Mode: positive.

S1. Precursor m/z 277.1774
97.1036: 39; 107.0947: 28; 123.0781: 82
147.1138: 29; 148.0851: 31; 149.0974: 68 (C10H13O+)
161.1329: 47 (C12H17+); 163.1109: 35 (C11H15O+); 173.1322: 44 (C13H17+)
177.1588: 31; 189.1591: 28; 213.1618: 78 (C16H21+ (CH2O2 + H2O lost))
231.1718: 311 (C16H23O+ (CH2O2 lost)); 232.1776: 36; 259.1719: 190 (C17H23O2+ (H2O lost))
260.1748: 59; 275.1650: 142; 277.1792: 999 (precursor)
Which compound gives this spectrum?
Ion formula probably C17H25O3+. Retention 4.3 min.
Chance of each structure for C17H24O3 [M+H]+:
13-Keto-8(14)-Podocarpen-18-oic acid, CC1(C(=O)O)CCCC2(C)C3CCC(=O)C=C3CCC12: 20%
none of these: 80%

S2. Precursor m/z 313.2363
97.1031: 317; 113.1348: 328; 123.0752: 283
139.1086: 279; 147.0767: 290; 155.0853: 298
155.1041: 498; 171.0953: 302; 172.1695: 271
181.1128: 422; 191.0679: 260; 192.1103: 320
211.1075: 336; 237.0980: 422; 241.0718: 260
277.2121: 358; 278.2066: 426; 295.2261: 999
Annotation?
Ion formula probably C18H33O4+. This scan alone may not settle the call. Some main peaks are unassigned, so the spectrum may be mixed. Retention 4.2 min.

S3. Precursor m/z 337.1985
123.0795: 92 (C8H11O+); 139.0764: 75 (C8H11O2+); 151.0859: 81
189.1323: 80; 197.1288: 92; 213.1582: 127
215.1417: 117 (C15H19O+); 221.0232: 86; 231.1697: 124
253.1989: 77; 271.2022: 140; 273.1882: 131
277.1792: 999 (C17H25O3+ (C2H4O2 lost)); 301.1735: 76; 305.1635: 75
317.2004: 95; 335.2189: 174; 337.2009: 91 (precursor)
Annotation?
Ion formula probably C19H29O5+. The call may need more than this one scan. Retention 4.3 min.

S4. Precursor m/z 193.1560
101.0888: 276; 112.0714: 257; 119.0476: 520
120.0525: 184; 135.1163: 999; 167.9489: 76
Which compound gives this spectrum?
The ion is C13H21O+. This scan alone may not settle the call. Retention 4.2 min.

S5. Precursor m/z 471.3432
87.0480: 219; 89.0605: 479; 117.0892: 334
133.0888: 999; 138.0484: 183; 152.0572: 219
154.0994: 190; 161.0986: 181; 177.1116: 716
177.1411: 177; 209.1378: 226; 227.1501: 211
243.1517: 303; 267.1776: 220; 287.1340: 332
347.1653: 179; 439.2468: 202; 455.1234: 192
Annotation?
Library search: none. No formula scored well. Small ions: 89.0605 C4H9O2+. Possible markers: 89.0605 (polyethylene glycol unit). Retention 4.1 min.

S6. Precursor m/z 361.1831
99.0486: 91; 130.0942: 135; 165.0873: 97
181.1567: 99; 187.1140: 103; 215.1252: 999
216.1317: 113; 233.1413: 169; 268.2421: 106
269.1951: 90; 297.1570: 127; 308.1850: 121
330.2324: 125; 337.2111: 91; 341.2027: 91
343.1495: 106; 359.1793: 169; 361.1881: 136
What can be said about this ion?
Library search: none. No formula scored well. Precursor loses C6H10O4 to 215.1252. Retention 4.0 min.

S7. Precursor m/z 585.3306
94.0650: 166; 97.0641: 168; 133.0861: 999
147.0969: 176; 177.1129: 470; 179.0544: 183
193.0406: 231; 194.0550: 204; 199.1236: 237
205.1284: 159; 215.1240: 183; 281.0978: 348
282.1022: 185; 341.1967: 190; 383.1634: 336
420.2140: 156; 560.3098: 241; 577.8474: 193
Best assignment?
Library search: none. Tentative formulas, best first: C31H45N4O7+ 0.08. Retention 4.0 min.

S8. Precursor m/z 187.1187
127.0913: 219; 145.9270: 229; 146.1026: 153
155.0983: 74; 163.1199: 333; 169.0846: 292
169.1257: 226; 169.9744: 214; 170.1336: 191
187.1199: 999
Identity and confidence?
The ion is C10H16N2Na+. Another ion of the same compound would help confirm this. Retention 4.3 min.

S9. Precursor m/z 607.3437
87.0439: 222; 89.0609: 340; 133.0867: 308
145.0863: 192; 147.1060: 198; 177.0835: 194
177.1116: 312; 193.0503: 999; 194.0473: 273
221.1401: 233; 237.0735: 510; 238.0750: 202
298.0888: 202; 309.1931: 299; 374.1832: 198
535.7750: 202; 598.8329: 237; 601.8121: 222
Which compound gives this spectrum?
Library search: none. No formula scored well. Small ions: 89.0609 C4H9O2+, 87.0439 C4H7O2+. Possible markers: 89.0609 (polyethylene glycol unit). Retention 4.0 min.

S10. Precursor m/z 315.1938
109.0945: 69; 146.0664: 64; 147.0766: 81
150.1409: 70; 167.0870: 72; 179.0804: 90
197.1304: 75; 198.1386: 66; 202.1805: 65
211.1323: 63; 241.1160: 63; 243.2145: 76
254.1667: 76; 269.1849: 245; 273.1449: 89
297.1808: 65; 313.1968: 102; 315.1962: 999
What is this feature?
Ion formula probably C20H27O3+. Retention 4.2 min.

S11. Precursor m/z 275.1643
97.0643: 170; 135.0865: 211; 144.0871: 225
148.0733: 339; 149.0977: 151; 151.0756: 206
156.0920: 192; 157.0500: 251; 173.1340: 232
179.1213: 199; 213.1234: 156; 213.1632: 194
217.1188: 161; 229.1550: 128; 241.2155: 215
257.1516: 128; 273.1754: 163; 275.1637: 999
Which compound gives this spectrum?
Ion formula probably C17H23O3+. Another ion of the same compound would help confirm this. Retention 4.0 min.

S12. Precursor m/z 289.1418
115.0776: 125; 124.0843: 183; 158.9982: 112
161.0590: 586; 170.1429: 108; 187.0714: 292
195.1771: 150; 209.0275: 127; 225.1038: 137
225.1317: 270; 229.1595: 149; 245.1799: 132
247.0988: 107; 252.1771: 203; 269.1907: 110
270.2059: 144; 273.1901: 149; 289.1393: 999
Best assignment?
The ion is C17H21O4+. This scan alone may not settle the call. Some main peaks are unassigned, so the spectrum may be mixed. Retention 4.1 min.

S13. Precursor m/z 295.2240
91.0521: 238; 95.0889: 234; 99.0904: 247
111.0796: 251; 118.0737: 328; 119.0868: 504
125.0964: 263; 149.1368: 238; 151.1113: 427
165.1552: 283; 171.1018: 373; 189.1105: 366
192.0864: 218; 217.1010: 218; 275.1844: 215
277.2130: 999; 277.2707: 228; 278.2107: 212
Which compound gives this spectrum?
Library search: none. Tentative formulas, best first: C18H31O3+ 0.61. Under C18H31O3+: fragments: 277.2130 C18H29O2+, 171.1018 C9H15O3+, 151.1113 C10H15O+, 125.0964 C8H13O+, 119.0868 C9H11+, 111.0796 C7H11O+. Precursor loses H2O to 277.2130. Retention 4.2 min.

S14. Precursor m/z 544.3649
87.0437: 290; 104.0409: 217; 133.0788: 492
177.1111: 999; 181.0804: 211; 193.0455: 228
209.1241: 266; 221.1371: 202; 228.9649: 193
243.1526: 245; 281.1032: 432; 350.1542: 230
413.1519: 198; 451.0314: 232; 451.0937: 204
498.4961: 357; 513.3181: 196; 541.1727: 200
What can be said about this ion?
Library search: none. No formula scored well. Precursor loses CH5N to 513.3181. Small ions: 87.0437 C4H7O2+. Retention 4.2 min.

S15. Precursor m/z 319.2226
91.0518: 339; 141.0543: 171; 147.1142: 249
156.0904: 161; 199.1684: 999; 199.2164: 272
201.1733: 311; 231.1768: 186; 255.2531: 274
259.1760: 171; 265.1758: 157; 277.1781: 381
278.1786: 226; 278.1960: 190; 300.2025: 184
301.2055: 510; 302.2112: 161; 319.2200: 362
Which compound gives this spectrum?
Ion formula probably C20H31O3+. This scan alone may not settle the call. Retention 4.3 min.

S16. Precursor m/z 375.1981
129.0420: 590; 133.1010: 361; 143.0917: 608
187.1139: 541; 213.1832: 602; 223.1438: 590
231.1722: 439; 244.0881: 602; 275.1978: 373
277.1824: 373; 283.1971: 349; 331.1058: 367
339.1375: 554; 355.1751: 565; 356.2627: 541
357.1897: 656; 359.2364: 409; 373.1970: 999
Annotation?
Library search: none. No formula scored well. Precursor loses H2O to 357.1897. Retention 4.3 min.

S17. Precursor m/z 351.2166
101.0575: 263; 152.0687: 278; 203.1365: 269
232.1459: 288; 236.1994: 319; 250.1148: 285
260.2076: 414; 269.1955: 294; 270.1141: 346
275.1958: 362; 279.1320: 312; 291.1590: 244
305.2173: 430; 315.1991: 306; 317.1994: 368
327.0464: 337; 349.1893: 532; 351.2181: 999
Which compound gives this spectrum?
Ion formula probably C20H31O5+. Some main peaks are unassigned, so the spectrum may be mixed. Retention 4.1 min.

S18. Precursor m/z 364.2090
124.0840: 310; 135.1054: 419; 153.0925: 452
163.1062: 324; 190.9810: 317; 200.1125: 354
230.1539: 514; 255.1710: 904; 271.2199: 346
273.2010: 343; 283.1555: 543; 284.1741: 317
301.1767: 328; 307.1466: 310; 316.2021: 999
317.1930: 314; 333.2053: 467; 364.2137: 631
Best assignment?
Ion formula probably C20H30NO5+. This scan alone may not settle the call. Retention 4.2 min.

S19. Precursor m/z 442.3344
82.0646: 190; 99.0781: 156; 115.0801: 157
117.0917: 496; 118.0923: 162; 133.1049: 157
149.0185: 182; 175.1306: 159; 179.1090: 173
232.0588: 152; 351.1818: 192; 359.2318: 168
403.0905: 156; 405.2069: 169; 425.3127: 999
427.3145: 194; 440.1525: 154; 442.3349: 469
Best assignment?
Ion formula probably C21H48NO8+. The call may need more than this one scan. Retention 4.1 min.

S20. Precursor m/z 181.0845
95.0490: 223 (C6H7O+ (C4H6O2 lost)); 96.0552: 74; 121.0303: 268
121.0959: 42; 139.0393: 999 (C7H7O3+ (C3H6 lost)); 139.0730: 24
139.9328: 20; 140.0457: 94; 141.9572: 94
157.9738: 113; 159.9675: 73; 163.1139: 46
181.0823: 103
Which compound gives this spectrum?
Tentatively Propylparaben, CCCOC(=O)c1ccc(O)cc1 (C10H12O3, [M+H]+). Class: Benzene and substituted derivatives. This scan alone may not settle the call. Retention 4.2 min.
Chance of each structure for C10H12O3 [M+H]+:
Propylparaben, CCCOC(=O)c1ccc(O)cc1: 51%
Isopropylparaben, CC(C)OC(=O)c1ccc(O)cc1: 21%
none of these: 28%

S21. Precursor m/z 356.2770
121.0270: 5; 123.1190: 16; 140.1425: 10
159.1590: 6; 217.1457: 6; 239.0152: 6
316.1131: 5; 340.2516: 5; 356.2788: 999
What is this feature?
The ion is C20H38NO4+. This scan alone may not settle the call. Retention 4.2 min.

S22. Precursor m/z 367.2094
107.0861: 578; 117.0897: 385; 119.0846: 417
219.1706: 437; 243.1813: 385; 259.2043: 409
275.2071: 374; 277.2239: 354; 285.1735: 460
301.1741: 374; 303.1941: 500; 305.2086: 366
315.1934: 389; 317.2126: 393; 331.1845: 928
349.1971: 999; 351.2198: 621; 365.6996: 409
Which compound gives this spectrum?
The ion is C20H31O6+. This scan alone may not settle the call. Retention 4.3 min.

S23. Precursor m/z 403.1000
147.0956: 28; 149.0241: 81 (C8H5O3+); 193.0481: 999 (C10H9O4+)
194.0513: 199; 233.1533: 35; 237.0738: 282 (C12H13O5+)
237.1148: 29; 251.1833: 30; 338.2248: 29
341.0661: 245 (C18H13O7+ (C2H6O2 lost)); 342.0685: 35; 356.1821: 29
359.0772: 410 (C18H15O8+ (C2H4O lost)); 360.0792: 55; 385.0891: 506 (C20H17O8+ (H2O lost))
385.2503: 48; 386.0938: 137; 401.2262: 62
Which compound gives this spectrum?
Tentatively O=C(O)c1ccc(C(=O)OCCOC(=O)c2ccc(C(=O)OCCO)cc2)cc1 (C20H18O9, [M+H]+). Class: Benzene and substituted derivatives. Retention 4.2 min.
Chance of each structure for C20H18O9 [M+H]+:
O=C(O)c1ccc(C(=O)OCCOC(=O)c2ccc(C(=O)OCCO)cc2)cc1: 55%
O=C(O)c1ccc(C(=O)OCCOCCOC(=O)c2ccc(C(=O)O)cc2)cc1: 3%
none of these: 42%

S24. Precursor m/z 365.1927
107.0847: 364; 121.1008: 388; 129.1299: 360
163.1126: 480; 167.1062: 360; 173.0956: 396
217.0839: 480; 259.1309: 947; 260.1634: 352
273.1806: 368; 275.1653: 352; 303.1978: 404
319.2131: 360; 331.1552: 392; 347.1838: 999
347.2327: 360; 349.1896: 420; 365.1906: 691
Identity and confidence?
Ion formula probably C20H29O6+. This scan alone may not settle the call. Retention 4.1 min.

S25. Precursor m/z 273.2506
75.0444: 77 (C3H7O2+); 153.0819: 29; 162.0759: 59
169.0720: 94; 177.0309: 49; 194.1250: 54
212.1985: 999 (C13H26NO+ (C2H7NO lost)); 213.1576: 50; 213.2007: 49
237.1871: 86; 244.1893: 53; 255.1542: 60
256.1919: 28; 271.2098: 63
Best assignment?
Ion formula probably C15H33N2O2+. This scan alone may not settle the call. Retention 4.1 min.

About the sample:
Source: Homo sapiens
Instrument: maXis
Study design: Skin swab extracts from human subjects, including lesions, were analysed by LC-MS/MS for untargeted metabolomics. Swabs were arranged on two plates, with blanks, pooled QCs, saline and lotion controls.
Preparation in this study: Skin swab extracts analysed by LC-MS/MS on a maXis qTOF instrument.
Material: skin swab extract
Dataset: skin swabs
Keywords: skin swabs, lesions
